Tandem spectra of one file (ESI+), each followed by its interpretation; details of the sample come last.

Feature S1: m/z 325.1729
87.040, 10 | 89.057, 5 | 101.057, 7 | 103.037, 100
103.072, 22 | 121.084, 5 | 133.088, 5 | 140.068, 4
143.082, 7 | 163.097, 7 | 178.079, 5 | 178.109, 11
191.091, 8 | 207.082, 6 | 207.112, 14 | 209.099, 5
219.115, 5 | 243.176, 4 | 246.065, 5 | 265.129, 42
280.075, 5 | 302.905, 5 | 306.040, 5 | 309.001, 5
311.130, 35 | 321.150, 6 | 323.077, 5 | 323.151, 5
Best ion formula, uncertain: C14H26N2NaO5+. Another ion of the same compound would help confirm this. It comes off at 2.2 min.

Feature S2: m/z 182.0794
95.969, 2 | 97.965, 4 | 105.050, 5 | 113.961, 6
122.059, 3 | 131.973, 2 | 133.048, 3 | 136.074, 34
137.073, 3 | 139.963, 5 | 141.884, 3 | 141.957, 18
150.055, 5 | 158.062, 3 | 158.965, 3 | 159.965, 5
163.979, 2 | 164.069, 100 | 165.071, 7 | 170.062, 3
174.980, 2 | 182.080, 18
Candidate ion formulas, none certain: C7H13NNaO3+ 0.15. Mass differences fit H2O to 164.069, CH2O2 to 136.074. It comes off at 2.3 min.

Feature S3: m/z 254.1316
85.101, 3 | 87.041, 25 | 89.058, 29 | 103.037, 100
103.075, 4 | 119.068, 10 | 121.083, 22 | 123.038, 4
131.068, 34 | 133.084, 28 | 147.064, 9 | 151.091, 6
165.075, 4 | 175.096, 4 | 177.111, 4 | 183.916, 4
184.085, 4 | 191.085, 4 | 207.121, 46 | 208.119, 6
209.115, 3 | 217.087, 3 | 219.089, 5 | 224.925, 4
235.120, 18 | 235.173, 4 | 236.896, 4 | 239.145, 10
Probably not a sample metabolite as such: magnesium adduct ion, MgC8H21N3O3Na+. It comes off at 1.8 min.

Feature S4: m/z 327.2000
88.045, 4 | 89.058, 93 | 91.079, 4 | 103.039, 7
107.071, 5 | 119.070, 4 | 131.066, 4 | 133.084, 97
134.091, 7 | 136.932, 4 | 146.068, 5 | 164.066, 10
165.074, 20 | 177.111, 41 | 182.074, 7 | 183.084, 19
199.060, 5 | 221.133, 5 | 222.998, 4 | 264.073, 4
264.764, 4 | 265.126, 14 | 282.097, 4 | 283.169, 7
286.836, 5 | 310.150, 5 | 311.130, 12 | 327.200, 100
Best ion formula, uncertain: C14H31O8+. This scan alone may not settle the call. Much of the strong signal is not assigned to this ion. It comes off at 2.3 min.

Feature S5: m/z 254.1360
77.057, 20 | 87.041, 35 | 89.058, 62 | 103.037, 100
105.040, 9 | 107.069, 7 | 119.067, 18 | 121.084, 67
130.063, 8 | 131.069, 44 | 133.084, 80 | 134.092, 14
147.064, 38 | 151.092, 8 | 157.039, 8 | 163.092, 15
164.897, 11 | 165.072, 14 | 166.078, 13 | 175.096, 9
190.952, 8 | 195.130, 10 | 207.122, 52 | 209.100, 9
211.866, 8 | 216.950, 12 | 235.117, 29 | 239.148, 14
The ion is C11H21NNaO4+. Another ion of the same compound would help confirm this. It comes off at 1.8 min.

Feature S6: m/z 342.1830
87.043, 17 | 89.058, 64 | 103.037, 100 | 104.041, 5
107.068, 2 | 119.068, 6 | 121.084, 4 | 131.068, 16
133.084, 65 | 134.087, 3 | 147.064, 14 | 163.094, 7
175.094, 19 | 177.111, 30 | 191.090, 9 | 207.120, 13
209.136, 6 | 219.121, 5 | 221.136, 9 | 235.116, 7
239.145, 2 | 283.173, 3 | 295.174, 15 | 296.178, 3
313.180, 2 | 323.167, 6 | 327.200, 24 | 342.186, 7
Probably not a sample metabolite as such: magnesium adduct ion, MgC11H30N2O8+. It comes off at 2.4 min.

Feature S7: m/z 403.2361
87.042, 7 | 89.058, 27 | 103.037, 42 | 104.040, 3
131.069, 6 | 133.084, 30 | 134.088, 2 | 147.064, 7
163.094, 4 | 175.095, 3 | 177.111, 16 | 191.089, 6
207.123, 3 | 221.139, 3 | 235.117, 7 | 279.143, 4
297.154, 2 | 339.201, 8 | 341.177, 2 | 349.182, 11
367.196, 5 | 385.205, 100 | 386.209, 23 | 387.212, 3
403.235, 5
Probably not a sample metabolite as such: magnesium adduct ion, MgC14H36N4O6Na+. It comes off at 2.5 min.

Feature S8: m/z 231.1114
115.054, 3 | 118.055, 4 | 130.062, 10 | 131.068, 6
132.081, 4 <C9H10N+ loss of C4H5NO2> | 133.019, 4 | 142.062, 5 | 143.074, 7
144.078, 7 | 146.061, 3 | 154.062, 10 | 157.087, 9
158.071, 6 | 158.096, 100 <C11H12N+ loss of C2H3NO2> | 159.077, 3 | 159.098, 11
168.082, 7 | 169.088, 4 | 178.015, 3 | 187.121, 10
188.068, 14 | 202.046, 3 | 214.086, 41 <C13H12NO2+ loss of NH3> | 215.053, 4
215.086, 6 | 215.936, 4 | 222.103, 4 | 231.111, 42 <precursor>
Likely Tetrahydroharman-3-carboxylic acid, CC1NC(C(=O)O)Cc2c1[nH]c1ccccc21 (C13H14N2O2, [M+H]+). This scan alone may not settle the call. It comes off at 2.2 min.
Possible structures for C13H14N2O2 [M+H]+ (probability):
  Tetrahydroharman-3-carboxylic acid, CC1NC(C(=O)O)Cc2c1[nH]c1ccccc21 0.73
  none of these 0.27

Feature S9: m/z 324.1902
86.096, 3 | 89.057, 7 | 103.069, 2 | 126.090, 3
133.085, 10 | 136.072, 15 <C3H10N3O3+> | 164.069, 100 <C7H11NNaO2+> | 165.071, 13
181.094, 7 <C7H14N2NaO2+> | 182.080, 84 <C9H12NO3+> | 183.081, 6 | 243.027, 2
316.140, 2
Best ion formula, uncertain: C14H27N3NaO4+. Another ion of the same compound would help confirm this. It comes off at 2.3 min.

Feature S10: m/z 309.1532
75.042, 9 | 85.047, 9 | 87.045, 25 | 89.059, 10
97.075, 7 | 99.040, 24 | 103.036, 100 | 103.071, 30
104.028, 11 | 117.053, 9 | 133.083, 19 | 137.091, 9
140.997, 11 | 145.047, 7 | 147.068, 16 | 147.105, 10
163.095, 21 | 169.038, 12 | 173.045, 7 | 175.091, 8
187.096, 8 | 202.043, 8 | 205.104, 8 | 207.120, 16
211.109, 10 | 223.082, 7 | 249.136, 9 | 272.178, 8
Best ion formula, uncertain: C13H25O8+. This scan alone may not settle the call. Much of the strong signal is not assigned to this ion. It comes off at 2.4 min.

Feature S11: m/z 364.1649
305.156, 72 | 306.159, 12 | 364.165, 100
Best ion formula, uncertain: C21H22N3O3+. This scan alone may not settle the call. It comes off at 2.4 min.

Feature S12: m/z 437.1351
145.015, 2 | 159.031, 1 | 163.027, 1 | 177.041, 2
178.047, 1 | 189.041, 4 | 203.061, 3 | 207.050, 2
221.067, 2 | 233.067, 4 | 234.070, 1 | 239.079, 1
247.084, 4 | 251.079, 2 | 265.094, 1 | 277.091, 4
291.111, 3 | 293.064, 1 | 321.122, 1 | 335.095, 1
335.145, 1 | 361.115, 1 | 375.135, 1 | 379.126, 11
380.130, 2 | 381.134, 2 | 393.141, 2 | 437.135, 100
Likely metal adduct ion. It comes off at 2.5 min.

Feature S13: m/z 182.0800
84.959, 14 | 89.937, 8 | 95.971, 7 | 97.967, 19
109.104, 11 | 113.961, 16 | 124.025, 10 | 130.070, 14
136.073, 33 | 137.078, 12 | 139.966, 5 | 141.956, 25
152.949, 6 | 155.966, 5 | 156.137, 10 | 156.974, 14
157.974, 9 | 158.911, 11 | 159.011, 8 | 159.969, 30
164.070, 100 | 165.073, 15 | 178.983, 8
The ion is C9H12NO3+. This scan alone may not settle the call. Much of the strong signal is not assigned to this ion. It comes off at 2.0 min.

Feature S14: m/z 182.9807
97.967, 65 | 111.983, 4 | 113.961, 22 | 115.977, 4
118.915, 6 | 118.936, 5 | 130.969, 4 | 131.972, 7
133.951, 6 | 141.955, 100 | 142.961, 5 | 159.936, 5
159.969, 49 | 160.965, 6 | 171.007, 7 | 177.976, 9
Likely inorganic or metal-containing ion. It comes off at 1.2 min.

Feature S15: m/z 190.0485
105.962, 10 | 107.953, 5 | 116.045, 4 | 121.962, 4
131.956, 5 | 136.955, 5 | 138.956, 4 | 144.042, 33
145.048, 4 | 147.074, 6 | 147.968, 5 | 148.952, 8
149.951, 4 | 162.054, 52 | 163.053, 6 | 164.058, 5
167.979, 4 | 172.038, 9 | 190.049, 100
The ion is C10H8NO3+. This scan alone may not settle the call. It comes off at 1.9 min.

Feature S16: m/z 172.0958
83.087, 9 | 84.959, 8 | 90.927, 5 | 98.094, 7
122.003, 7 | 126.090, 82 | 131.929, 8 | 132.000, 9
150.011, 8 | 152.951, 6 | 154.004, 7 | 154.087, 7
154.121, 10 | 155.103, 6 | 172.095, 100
Candidate ion formulas, none certain: C8H14NO3+ 0.70. The first would be C8H13NO3 as [M+H]+. Under C8H14NO3+: peaks explained: 154.087 C8H12NO2+, 126.090 C7H12NO+. Mass differences fit CH2O2 to 126.090. It comes off at 2.3 min.

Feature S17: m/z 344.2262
89.058, 46 | 123.117, 2 | 133.084, 33 | 142.053, 2
171.078, 2 | 177.111, 25 <C8H17O4+> | 178.070, 2 | 181.115, 2
206.068, 2 | 210.079, 3 | 211.027, 3 | 219.070, 3
221.139, 6 | 223.845, 3 | 233.271, 3 | 239.146, 4
246.110, 2 | 265.168, 2 | 283.173, 8 <C12H27O7+ loss of C2H7NO> | 309.193, 2
327.200, 100 <C14H31O8+ loss of NH3> | 328.206, 21 | 342.156, 5 | 344.224, 7 <precursor>
Likely heptaethylene glycol, OCCOCCOCCOCCOCCOCCOCCO (C14H30O8, [M+NH4]+). Class: Organooxygen compounds. This scan alone may not settle the call. It comes off at 2.3 min.
Possible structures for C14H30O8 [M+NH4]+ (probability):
  heptaethylene glycol, OCCOCCOCCOCCOCCOCCOCCO 0.88
  none of these 0.12

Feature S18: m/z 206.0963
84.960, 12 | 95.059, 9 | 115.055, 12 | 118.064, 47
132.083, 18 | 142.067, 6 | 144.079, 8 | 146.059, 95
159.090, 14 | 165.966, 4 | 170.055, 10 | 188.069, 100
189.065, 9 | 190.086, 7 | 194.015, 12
Not annotated. It comes off at 1.5 min.

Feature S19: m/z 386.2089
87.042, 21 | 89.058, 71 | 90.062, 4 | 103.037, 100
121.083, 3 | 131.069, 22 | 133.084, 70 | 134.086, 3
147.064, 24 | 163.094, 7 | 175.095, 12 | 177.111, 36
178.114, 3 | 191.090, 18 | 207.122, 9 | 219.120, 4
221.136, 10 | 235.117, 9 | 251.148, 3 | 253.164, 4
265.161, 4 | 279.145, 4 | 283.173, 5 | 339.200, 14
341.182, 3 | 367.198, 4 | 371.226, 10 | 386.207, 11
Probably not a sample metabolite as such: magnesium adduct ion, MgC13H34N2O9+. It comes off at 2.5 min.

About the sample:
Source: Homo sapiens
Acquired on: maXis impact HD
Extract: 90% ethanol-water
Method: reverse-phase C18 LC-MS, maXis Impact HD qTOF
Material: stool (fecal swab)
Dataset: American Gut Phase 1 - Metabolomics
Keywords: human, stool, fecal, metabolome
